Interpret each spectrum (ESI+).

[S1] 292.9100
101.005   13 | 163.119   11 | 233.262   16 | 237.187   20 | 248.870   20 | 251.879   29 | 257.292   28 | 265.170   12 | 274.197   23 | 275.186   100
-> Reads as inorganic or metal-containing ion. A better scan would help confirm this. Estimated probability 0.71. RT = 0.3 min

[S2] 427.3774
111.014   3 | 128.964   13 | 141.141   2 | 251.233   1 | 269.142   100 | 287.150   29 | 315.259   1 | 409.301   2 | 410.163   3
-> Ion formula C26H51O4+; adduct and structure open. A better scan would help confirm this. Some main peaks are unassigned, so the spectrum may be mixed. RT = 0.3 min

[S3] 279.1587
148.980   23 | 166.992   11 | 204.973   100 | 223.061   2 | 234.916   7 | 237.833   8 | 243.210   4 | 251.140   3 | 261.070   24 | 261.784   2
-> Tentative composition C16H23O4+. A better scan would help confirm this. Some main peaks are unassigned, so the spectrum may be mixed. RT = 0.4 min

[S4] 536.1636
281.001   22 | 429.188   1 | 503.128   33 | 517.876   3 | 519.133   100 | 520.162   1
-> Reads as siloxane background ion. A better scan would help confirm this. Estimated probability 0.93. RT = 0.4 min

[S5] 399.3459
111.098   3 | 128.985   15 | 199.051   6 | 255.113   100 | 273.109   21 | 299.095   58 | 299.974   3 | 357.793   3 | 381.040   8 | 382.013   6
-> Ion formula C24H47O4+; adduct and structure open. A better scan would help confirm this. Some main peaks are unassigned, so the spectrum may be mixed. RT = 0.5 min

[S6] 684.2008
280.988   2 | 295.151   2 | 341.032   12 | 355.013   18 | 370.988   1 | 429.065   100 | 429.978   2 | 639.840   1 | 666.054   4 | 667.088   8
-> Reads as siloxane background ion. A better scan would help confirm this. Estimated probability 0.93. RT = 0.5 min

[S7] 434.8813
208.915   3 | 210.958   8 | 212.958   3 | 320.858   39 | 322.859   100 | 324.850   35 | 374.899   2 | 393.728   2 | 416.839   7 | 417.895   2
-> Reads as inorganic or metal-containing ion. Estimated probability 0.80. RT = 0.5 min

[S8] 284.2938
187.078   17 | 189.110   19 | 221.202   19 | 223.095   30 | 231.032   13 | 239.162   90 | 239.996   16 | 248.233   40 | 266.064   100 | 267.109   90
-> Tentative composition C18H38NO+. A better scan would help confirm this. Some main peaks are unassigned, so the spectrum may be mixed. RT = 0.6 min

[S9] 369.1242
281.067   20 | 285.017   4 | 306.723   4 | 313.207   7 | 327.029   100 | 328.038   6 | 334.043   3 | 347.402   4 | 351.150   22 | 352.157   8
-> Tentative composition C21H22O4P+. A better scan would help confirm this. Some main peaks are unassigned, so the spectrum may be mixed. RT = 0.7 min

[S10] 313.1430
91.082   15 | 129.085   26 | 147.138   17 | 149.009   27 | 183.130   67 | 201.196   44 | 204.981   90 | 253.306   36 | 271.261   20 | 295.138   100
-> Tentative composition C19H21O4+. A better scan would help confirm this. Some main peaks are unassigned, so the spectrum may be mixed. RT = 1.0 min

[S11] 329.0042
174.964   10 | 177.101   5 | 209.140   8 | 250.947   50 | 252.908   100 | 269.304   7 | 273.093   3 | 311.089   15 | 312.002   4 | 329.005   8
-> Ion formula C10H14KN2O4S2+; adduct and structure open. A better scan would help confirm this. Some main peaks are unassigned, so the spectrum may be mixed. RT = 1.1 min

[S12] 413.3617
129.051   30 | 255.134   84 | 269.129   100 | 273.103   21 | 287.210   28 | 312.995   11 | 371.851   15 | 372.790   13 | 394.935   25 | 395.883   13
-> Tentative composition C25H49O4+. A better scan would help confirm this. Some main peaks are unassigned, so the spectrum may be mixed. RT = 1.1 min

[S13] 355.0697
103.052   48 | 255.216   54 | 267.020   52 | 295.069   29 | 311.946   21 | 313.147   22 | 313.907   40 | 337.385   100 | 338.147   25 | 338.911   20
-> Reads as siloxane background ion. A better scan would help confirm this. Estimated probability 0.93. RT = 1.2 min

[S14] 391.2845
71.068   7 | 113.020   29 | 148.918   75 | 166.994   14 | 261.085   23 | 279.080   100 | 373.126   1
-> Tentative composition C24H39O4+. A better scan would help confirm this. Some main peaks are unassigned, so the spectrum may be mixed. RT = 1.2 min

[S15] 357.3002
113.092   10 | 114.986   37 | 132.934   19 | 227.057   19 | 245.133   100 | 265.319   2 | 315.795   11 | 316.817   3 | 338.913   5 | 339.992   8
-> Ion formula C21H41O4+; adduct and structure open. A better scan would help confirm this. Some main peaks are unassigned, so the spectrum may be mixed. RT = 1.2 min

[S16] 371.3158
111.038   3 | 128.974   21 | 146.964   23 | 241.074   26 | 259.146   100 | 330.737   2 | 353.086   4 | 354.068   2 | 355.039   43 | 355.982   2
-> Ion formula C22H43O4+; adduct and structure open. A better scan would help confirm this. Some main peaks are unassigned, so the spectrum may be mixed. RT = 1.3 min

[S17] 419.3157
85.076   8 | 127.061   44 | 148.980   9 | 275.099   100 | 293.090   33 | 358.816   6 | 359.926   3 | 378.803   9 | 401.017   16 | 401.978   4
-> Tentative composition C26H43O4+. A better scan would help confirm this. Some main peaks are unassigned, so the spectrum may be mixed. RT = 1.3 min

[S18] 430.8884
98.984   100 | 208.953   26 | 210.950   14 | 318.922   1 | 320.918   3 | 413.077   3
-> Reads as inorganic or metal-containing ion. Estimated probability 0.80. RT = 1.3 min

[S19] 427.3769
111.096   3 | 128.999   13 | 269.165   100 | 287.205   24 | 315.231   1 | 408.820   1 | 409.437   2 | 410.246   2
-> Ion formula C26H51O4+; adduct and structure open. A better scan would help confirm this. Some main peaks are unassigned, so the spectrum may be mixed. RT = 1.4 min

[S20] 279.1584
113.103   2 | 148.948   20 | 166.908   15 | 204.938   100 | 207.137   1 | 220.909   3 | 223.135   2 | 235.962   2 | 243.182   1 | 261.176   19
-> Tentative composition C16H23O4+. A better scan would help confirm this. Some main peaks are unassigned, so the spectrum may be mixed. RT = 1.4 min

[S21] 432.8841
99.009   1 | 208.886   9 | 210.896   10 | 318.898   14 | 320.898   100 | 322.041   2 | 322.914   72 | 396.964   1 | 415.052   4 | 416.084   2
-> Reads as inorganic or metal-containing ion. A better scan would help confirm this. Estimated probability 0.74. RT = 1.4 min

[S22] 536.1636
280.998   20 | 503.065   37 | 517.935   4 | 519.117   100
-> Reads as siloxane background ion. A better scan would help confirm this. Estimated probability 0.93. RT = 1.5 min

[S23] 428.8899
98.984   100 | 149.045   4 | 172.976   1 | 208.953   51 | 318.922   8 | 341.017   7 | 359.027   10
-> [M+H]+ of C9H15Cl6O4P; probably Tris(1,3-dichloro-2-propyl) phosphate, O=P(OC(CCl)CCl)(OC(CCl)CCl)OC(CCl)CCl or a near isomer. Class: Organic phosphoric acids and derivatives. Estimated probability 0.77. RT = 1.5 min.
Candidates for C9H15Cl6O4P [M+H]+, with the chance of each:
Tris(1,3-dichloro-2-propyl) phosphate, O=P(OC(CCl)CCl)(OC(CCl)CCl)OC(CCl)CCl (0.40)
not listed (0.60)
Peak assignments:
208.953: C3H8Cl2O4P+

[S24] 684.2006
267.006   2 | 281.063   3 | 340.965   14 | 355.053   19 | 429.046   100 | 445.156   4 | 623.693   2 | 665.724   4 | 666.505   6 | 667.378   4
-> Reads as siloxane background ion. A better scan would help confirm this. Estimated probability 0.93. RT = 1.6 min

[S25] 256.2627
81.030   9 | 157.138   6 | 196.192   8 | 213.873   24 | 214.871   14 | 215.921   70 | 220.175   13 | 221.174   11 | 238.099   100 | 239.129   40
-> Tentative composition C16H34NO+. A better scan would help confirm this. Some main peaks are unassigned, so the spectrum may be mixed. RT = 1.6 min

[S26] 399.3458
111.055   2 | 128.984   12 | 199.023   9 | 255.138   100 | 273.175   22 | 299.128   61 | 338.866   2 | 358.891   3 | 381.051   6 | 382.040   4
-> Ion formula C24H47O4+; adduct and structure open. A better scan would help confirm this. Some main peaks are unassigned, so the spectrum may be mixed. RT = 1.6 min

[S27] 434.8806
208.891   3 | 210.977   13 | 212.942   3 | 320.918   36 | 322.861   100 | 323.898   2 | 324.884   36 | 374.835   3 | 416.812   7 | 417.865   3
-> Reads as inorganic or metal-containing ion. A better scan would help confirm this. Estimated probability 0.55. RT = 1.7 min

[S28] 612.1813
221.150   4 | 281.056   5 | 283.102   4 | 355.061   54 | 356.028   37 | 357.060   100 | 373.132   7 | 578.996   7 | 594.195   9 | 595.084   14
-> Reads as siloxane background ion. A better scan would help confirm this. Estimated probability 0.93. RT = 1.7 min

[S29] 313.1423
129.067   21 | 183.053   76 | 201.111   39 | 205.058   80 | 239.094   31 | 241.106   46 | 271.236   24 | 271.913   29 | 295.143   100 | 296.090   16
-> Tentative composition C19H21O4+. A better scan would help confirm this. Some main peaks are unassigned, so the spectrum may be mixed. RT = 2.0 min

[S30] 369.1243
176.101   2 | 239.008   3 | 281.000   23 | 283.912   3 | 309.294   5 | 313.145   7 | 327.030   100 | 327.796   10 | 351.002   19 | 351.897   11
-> Tentative composition C21H22O4P+. A better scan would help confirm this. Some main peaks are unassigned, so the spectrum may be mixed. RT = 2.2 min

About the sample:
Species: Homo sapiens
Acquired on: LTQ Orbitrap Velos
This injection: material: cultured lung cells, lipid extract; strain: Calu-3; treatment: mock infection; extract: MPLEx chloroform/methanol, organic phase (lipids); time: 36 h; method: lipidomics LC-MS/MS, positive mode, C18 column, LTQ Orbitrap Velos
Title: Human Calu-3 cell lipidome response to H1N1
